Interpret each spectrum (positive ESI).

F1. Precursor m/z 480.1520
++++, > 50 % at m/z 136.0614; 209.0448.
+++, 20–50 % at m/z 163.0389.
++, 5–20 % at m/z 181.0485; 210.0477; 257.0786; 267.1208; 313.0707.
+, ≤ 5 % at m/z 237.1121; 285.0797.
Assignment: Ion formula probably C22H26NO11+. Estimated probability 0.65. RT = 3.2 min.
Peaks: m/z 136.0614 C4H10NO4+; m/z 163.0389 C9H7O3+; m/z 181.0485 C9H9O4+; m/z 209.0448 C10H9O5+; m/z 257.0786 C15H13O4+; m/z 267.1208 C14H19O5+; m/z 285.0797 C9H17O10+; m/z 313.0707 C17H13O6+

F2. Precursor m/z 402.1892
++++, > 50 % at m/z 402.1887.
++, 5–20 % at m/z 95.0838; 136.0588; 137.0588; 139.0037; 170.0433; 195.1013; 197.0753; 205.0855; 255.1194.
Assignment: Ion formula probably C23H24N5O2+. This scan alone may not settle the call. RT = 3.4 min

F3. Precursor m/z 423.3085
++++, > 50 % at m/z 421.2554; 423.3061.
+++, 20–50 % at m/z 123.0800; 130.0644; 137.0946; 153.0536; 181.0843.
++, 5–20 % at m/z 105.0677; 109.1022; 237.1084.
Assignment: By mass alone: 109.1022 C8H13+. RT = 6.1 min

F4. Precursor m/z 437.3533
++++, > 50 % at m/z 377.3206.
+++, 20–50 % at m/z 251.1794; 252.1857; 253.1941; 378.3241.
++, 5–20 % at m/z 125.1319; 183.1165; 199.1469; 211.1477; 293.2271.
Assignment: Ion formula probably C29H45N2O+. This scan alone may not settle the call. Estimated probability 0.72. RT = 6.8 min.
Structure candidates for C29H44N2O [M+H]+, most likely first: 3alpha-ureido-ergosta-4,6,8(14),22-tetraene, CC(C)C(C)C=CC(C)C1CCC2=C3C=CC4=CC(NC(N)=O)CCC4(C)C3CCC21C: 0.25; Cc1c2c(cc3c1CCC1(C)C3CCC1C(C)C=CC(C)C(C)C)CCC(NC(N)=O)C2: 0.06; not listed: 0.69
Peaks: m/z 125.1319 C9H17+; m/z 183.1165 C14H15+; m/z 199.1469 C15H19+; m/z 211.1477 C16H19+; m/z 251.1794 C19H23+; m/z 253.1941 C19H25+; m/z 293.2271 C22H29+; m/z 377.3206 C28H41+ loss of CH4N2O

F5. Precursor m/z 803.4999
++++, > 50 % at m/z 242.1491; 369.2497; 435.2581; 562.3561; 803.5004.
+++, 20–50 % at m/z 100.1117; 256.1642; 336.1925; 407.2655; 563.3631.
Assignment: By mass alone: 100.1117 C6H14N+. RT = 4.6 min

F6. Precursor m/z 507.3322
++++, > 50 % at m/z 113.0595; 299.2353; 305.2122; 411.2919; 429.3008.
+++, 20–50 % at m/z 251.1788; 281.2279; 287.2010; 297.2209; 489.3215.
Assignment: Losses from the precursor: H2O to 489.3215. Candidate ion formulas, none certain: C30H43N4O3+ 0.20. RT = 3.7 min

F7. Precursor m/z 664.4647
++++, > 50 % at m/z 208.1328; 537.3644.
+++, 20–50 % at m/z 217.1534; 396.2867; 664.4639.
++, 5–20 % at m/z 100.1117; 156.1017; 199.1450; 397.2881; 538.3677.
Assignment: By mass alone: 100.1117 C6H14N+. RT = 5.4 min

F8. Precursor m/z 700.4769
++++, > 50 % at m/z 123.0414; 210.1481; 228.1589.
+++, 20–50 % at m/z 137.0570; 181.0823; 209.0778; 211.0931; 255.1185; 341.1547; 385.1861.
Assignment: Ion formula probably C36H66N3O10+. This scan alone may not settle the call. Estimated probability 0.81. RT = 6.0 min.
Peaks: m/z 210.1481 C12H20NO2+; m/z 211.0931 C6H15N2O6+; m/z 228.1589 C12H22NO3+; m/z 255.1185 C8H19N2O7+; m/z 385.1861 C19H29O8+

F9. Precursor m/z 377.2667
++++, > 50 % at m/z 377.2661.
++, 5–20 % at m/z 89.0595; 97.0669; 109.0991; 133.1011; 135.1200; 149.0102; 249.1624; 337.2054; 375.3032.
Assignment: Ion formula probably C21H38NaO4+. RT = 5.8 min

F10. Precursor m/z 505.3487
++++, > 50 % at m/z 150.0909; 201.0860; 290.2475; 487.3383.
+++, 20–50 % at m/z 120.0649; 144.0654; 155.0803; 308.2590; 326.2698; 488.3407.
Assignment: Losses from the precursor: H2O to 487.3383. By mass alone: 144.0654 C6H10NO3+, 120.0649 C4H10NO3+. RT = 3.8 min

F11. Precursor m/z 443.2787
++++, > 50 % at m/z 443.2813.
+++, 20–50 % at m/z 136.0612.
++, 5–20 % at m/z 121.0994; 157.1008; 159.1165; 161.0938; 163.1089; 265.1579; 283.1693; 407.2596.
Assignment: Ion formula probably C27H39O5+. RT = 4.0 min

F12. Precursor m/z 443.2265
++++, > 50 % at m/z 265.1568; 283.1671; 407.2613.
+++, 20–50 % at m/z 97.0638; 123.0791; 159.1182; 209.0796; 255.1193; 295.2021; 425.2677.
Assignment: Ion formula probably C23H31N4O5+. This scan alone may not settle the call. Estimated probability 0.67. RT = 3.9 min.
Peaks: m/z 97.0638 C6H9O+; m/z 265.1568 C19H21O+; m/z 295.2021 C16H27N2O3+

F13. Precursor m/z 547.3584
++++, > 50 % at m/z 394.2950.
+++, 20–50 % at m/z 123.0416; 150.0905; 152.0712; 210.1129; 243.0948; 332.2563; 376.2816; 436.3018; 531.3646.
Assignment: By mass alone: 152.0712 C8H10NO2+. RT = 4.0 min

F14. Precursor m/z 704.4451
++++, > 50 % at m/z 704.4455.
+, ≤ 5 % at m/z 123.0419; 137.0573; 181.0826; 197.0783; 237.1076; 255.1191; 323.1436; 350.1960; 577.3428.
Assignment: Likely formula C36H63N3O9 ([M+Na]+, ion C36H63N3NaO9+). Estimated probability 0.74. RT = 6.0 min.
Structure candidates for C36H63N3O9 [M+Na]+, most likely first: Enniatin A, CCC(C)C1C(=O)OC(C(C)C)C(=O)N(C)C(C(C)CC)C(=O)OC(C(C)C)C(=O)N(C)C(C(C)CC)C(=O)OC(C(C)C)C(=O)N1C: 0.21; CCC(C)C1OC(=O)C(C(C)C)N(C)C(=O)C(C(C)CC)OC(=O)C(C(C)C)N(C)C(=O)C(C(C)CC)OC(=O)C(C(C)C)N(C)C1=O: 0.11; Enniatin C, CC(C)CC1C(=O)OC(C(C)C)C(=O)N(C)C(CC(C)C)C(=O)OC(C(C)C)C(=O)N(C)C(CC(C)C)C(=O)OC(C(C)C)C(=O)N1C: 0.08; not listed: 0.60
Peaks: m/z 197.0783 C8H14NaO4+; m/z 350.1960 C19H28NO5+; m/z 704.4455 C36H63N3NaO9+ precursor

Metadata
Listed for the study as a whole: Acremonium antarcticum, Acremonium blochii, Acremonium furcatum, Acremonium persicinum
MS platform: impact HD
Preparation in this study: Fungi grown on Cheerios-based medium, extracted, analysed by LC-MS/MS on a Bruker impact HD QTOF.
Medium: Cheerios-based medium
Method: LC-MS/MS, Bruker impact HD
Dataset: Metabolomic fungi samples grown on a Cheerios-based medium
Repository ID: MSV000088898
